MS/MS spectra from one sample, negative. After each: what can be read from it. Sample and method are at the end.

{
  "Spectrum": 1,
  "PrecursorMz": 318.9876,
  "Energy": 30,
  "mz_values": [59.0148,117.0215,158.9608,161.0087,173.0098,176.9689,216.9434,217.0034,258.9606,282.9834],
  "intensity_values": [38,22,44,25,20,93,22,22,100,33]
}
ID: Likely inorganic or metal-containing ion. Estimated probability 0.80. RT 247 s.

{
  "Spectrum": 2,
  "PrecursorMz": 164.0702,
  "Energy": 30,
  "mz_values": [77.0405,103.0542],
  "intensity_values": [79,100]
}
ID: [M-H]- of C9H11NO2, probably Phenylalanine, NC(Cc1ccccc1)C(=O)O. Likely class: Carboxylic acids and derivatives. This scan alone may not settle the call. Estimated probability 0.80. RT 250 s.
Candidates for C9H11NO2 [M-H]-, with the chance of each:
Phenylalanine, NC(Cc1ccccc1)C(=O)O 80%
2-amino-2-cyclohepta-2,4,6-trien-1-ylacetic acid, NC(C(=O)O)C1C=CC=CC=C1 4%
not listed 16%

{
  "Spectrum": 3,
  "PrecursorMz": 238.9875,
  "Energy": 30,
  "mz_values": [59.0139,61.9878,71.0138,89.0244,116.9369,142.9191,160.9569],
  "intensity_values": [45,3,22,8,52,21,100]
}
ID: Fragments with one fitting formula: 71.0138 C3H3O2-, 59.0139 C2H3O2-. No confident formula. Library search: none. RT 250 s.

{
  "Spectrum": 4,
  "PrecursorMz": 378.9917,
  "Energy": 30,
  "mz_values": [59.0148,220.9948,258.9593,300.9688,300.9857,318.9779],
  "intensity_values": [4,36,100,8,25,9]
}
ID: Likely inorganic or metal-containing ion. Estimated probability 0.80. RT 250 s.

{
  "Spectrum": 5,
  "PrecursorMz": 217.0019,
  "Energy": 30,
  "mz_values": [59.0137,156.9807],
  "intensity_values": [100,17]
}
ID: Neutral losses: C2H4O2 to 156.9807. Fragments with one fitting formula: 59.0137 C2H3O2-. Candidate ion formulas, none certain: C4H11O6P2-, score 0.34; C5H5N4O4S-, score 0.20. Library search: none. RT 251 s.

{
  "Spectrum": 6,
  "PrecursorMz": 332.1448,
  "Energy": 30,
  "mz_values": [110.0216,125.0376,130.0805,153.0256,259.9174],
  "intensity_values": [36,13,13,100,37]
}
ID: Best ion formula, uncertain: C17H19FN3O3-. This scan alone may not settle the call. Some main peaks are unassigned, so the spectrum may be mixed. RT 252 s.

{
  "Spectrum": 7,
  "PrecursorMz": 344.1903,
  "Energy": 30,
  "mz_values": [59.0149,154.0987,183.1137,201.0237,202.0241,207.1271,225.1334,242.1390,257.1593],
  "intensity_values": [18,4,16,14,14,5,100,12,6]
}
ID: Fragments with one fitting formula: 59.0149 C2H3O2-. Candidate ion formulas, none certain: C17H30NO4S-, score 0.23. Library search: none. RT 254 s.

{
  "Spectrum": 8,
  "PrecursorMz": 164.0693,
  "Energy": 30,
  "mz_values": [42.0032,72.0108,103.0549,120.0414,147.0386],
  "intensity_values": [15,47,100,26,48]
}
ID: [M-H]- of C9H11NO2, probably Phenylalanine, NC(Cc1ccccc1)C(=O)O. Estimated probability 0.84. RT 255 s.
Candidates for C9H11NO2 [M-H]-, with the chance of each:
Phenylalanine, NC(Cc1ccccc1)C(=O)O 84%
2-amino-2-cyclohepta-2,4,6-trien-1-ylacetic acid, NC(C(=O)O)C1C=CC=CC=C1 4%
not listed 12%

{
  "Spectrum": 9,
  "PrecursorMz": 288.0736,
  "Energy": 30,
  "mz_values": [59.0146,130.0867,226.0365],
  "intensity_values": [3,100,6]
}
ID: Candidate ion formulas, none certain: C10H15N3O5P-, score 0.16. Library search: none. RT 256 s.

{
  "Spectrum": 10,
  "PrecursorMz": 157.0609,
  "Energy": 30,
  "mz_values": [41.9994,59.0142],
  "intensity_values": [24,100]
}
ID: Ion C6H9N2O3-, likely [M-H]- of C6H10N2O3; structure open. Estimated probability 0.83. The spectrum may be mixed. RT 257 s.

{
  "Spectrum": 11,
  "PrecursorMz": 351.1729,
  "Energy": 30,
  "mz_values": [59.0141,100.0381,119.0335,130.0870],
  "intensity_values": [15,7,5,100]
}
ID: Best ion formula, uncertain: C14H27N2O8-. Estimated probability 0.52. RT 259 s.

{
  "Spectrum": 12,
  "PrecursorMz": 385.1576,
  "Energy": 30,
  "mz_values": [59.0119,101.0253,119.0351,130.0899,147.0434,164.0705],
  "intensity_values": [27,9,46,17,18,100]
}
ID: Best ion formula, uncertain: C17H25N2O8-. Estimated probability 0.59. RT 259 s.

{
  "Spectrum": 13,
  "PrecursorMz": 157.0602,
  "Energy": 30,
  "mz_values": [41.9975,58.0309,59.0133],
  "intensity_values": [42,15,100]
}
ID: Ion C6H9N2O3-, likely [M-H]- of C6H10N2O3; structure open. Estimated probability 0.82. RT 260 s.

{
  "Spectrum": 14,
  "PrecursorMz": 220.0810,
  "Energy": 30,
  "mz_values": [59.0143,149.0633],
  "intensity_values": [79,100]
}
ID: Composition C8H14NO6-; not identified further. This scan alone may not settle the call. Some main peaks are unassigned, so the spectrum may be mixed. RT 260 s.

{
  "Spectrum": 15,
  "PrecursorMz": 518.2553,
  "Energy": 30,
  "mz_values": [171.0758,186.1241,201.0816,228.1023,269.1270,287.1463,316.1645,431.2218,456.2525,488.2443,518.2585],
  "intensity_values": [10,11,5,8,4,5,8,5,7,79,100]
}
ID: Neutral losses: CH2O to 488.2443. Ion C25H36N5O7-, likely [M-H]- of C25H37N5O7; structure open. RT 262 s.

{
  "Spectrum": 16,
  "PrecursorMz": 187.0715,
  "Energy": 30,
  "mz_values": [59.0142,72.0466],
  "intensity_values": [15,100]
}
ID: Ion C7H11N2O4-, likely [M-H]- of C7H12N2O4; structure open. This scan alone may not settle the call. Estimated probability 0.71. RT 262 s.

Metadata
Instrument: ABI Sciex 6600 TripleTOF
Preparation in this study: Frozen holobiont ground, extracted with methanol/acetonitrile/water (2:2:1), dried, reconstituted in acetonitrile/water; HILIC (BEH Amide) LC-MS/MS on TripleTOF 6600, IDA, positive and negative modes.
Method: HILIC, negative mode
Run type: pooled QC
Sample metadata: chromatography: HILIC; ACQUITY UPLC BEH Amide (100 x 2.1mm,1.7um); material: Holobiont; sample source: holobiont
Title: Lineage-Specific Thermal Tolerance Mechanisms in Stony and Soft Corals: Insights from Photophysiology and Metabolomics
